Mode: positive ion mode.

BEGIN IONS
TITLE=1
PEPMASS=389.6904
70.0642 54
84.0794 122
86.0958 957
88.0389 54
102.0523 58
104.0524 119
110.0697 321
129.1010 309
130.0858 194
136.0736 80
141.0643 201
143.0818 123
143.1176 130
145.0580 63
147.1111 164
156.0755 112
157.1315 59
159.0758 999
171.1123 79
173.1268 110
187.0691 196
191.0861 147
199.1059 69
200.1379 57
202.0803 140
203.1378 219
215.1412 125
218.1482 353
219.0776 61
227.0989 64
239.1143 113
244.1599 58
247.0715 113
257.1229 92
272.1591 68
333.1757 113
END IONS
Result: Low-mass fragments fit 147.1111 C6H15N2O2+, 143.1176 C7H15N2O+, 141.0643 C6H9N2O2+, 130.0858 C6H12NO2+, 110.0697 C5H8N3+, 88.0389 C3H6NO2+, 86.0958 C5H12N+, 84.0794 C5H10N+, 70.0642 C4H8N+. Formula: undetermined. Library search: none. Retention 48 s.

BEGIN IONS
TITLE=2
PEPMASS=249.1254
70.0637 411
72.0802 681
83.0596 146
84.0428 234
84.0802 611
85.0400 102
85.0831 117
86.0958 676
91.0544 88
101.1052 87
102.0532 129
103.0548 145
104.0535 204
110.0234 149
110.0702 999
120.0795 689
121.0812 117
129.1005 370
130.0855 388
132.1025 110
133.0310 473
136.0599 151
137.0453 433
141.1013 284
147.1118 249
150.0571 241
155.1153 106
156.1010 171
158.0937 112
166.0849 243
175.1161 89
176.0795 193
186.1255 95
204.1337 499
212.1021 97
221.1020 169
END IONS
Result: Low-mass fragments fit 156.1010 C8H14NO2+, 141.1013 C7H13N2O+, 130.0855 C6H12NO2+, 102.0532 C4H8NO2+, 91.0544 C7H7+, 86.0958 C5H12N+, 84.0802 C5H10N+, 83.0596 C4H7N2+, 72.0802 C4H10N+, 70.0637 C4H8N+. Formula: undetermined. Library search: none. Retention 32 s.

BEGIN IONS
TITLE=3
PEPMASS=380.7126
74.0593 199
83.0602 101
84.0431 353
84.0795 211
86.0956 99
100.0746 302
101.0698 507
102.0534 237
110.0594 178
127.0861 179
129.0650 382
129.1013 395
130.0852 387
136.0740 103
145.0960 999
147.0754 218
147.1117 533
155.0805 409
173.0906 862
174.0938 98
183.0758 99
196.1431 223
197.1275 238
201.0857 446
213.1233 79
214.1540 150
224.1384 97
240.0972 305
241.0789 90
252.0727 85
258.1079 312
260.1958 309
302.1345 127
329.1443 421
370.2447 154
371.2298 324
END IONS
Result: Low-mass fragments fit 127.0861 C6H11N2O+, 110.0594 C6H8NO+, 102.0534 C4H8NO2+, 101.0698 C4H9N2O+, 86.0956 C5H12N+, 84.0795 C5H10N+, 84.0431 C4H6NO+, 83.0602 C4H7N2+, 74.0593 C3H8NO+. Formula: undetermined. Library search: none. Retention 36 s.

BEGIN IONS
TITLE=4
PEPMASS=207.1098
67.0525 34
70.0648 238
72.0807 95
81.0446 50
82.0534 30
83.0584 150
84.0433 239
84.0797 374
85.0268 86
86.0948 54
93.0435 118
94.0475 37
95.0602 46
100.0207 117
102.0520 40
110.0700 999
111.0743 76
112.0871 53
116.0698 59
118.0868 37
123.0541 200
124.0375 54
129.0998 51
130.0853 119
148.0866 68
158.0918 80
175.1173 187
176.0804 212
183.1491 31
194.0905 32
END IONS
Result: Low-mass fragments fit 116.0698 C5H10NO2+, 93.0435 C5H5N2+, 86.0948 C5H12N+, 84.0797 C5H10N+, 84.0433 C4H6NO+, 81.0446 C4H5N2+, 72.0807 C4H10N+, 70.0648 C4H8N+. Formula: undetermined. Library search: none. Retention 18 s.

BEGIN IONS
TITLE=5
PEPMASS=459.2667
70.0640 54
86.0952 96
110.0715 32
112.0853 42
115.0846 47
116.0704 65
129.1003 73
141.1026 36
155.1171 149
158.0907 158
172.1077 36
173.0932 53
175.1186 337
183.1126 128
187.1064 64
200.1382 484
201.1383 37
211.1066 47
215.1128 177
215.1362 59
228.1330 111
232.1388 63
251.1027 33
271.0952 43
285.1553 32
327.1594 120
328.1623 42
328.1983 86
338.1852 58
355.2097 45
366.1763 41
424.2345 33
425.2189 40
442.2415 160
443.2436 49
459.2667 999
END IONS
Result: Low-mass fragments fit 155.1171 C8H15N2O+, 116.0704 C5H10NO2+, 115.0846 C5H11N2O+, 112.0853 C5H10N3+, 86.0952 C5H12N+, 70.0640 C4H8N+. Ranked ion formulas (unconfirmed): C21H36N6NaO4+ (89% of fragment height). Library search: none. Retention 23 s.

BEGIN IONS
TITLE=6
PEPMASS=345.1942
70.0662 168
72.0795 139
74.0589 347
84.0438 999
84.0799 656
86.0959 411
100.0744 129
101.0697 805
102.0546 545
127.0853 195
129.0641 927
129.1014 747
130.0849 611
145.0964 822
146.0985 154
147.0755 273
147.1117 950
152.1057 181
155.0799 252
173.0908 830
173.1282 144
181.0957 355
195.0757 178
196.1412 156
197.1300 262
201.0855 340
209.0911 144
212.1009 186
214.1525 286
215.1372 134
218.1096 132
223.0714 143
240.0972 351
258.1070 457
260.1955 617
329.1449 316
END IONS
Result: Low-mass fragments fit 129.1014 C6H13N2O+, 129.0641 C5H9N2O2+, 102.0546 C4H8NO2+, 101.0697 C4H9N2O+, 86.0959 C5H12N+, 84.0799 C5H10N+, 84.0438 C4H6NO+, 74.0589 C3H8NO+, 72.0795 C4H10N+. Formula: undetermined. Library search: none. Retention 30 s.

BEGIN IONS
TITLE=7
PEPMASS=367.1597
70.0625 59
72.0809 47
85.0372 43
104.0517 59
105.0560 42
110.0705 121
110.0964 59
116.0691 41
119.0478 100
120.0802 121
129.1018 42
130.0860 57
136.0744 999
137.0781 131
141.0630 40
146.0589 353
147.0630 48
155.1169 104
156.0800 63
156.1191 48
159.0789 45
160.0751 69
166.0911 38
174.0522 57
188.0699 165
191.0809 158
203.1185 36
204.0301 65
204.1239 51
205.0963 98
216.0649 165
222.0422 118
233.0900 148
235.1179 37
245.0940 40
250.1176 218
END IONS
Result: Best ion formula, uncertain: C16H23N4O6+. Estimated probability 0.56. Retention 27 s.
Assigned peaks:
  72.0809 = C4H10N+
  110.0705 = C5H8N3+
  110.0964 = C7H12N+
  116.0691 = C5H10NO2+
  119.0478 = C8H7O+
  129.1018 = C6H13N2O+
  130.0860 = C6H12NO2+
  136.0744 = C8H10NO+
  146.0589 = C9H8NO+
  155.1169 = C8H15N2O+
  156.0800 = C11H10N+
  159.0789 = C11H11O+
  160.0751 = C10H10NO+
  188.0699 = C11H10NO2+
  191.0809 = C10H11N2O2+
  205.0963 = C11H13N2O2+
  216.0649 = C12H10NO3+
  233.0900 = C12H13N2O3+
Ranked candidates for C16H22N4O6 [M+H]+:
  Tyr-Asn-Ala, CC(NC(=O)C(CC(N)=O)NC(=O)C(N)Cc1ccc(O)cc1)C(=O)O: 20%
  Asn-Tyr-Ala, CC(NC(=O)C(Cc1ccc(O)cc1)NC(=O)C(N)CC(N)=O)C(=O)O: 7%
  not listed: 73%

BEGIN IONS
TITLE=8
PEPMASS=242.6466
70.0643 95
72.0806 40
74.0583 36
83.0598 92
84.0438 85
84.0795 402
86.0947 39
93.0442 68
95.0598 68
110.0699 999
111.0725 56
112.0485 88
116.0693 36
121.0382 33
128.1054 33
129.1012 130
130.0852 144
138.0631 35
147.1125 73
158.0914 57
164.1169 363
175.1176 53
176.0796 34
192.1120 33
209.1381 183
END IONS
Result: Formula: undetermined. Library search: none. Retention 18 s.

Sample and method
Organism or sample type: Mus musculus
MS platform: maXis
Study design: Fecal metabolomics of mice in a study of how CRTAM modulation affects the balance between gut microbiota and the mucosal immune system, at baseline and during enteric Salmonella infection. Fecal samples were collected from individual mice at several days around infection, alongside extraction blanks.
Sex: female
Time: day 15
Health: unhealthy (Salmonella infected)
Treatment: Salmonella infection
Extract: 50% methanol
Method: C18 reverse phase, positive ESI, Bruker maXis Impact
Material: feces
Data set: SEED - Mouse Fecal Samples
Repository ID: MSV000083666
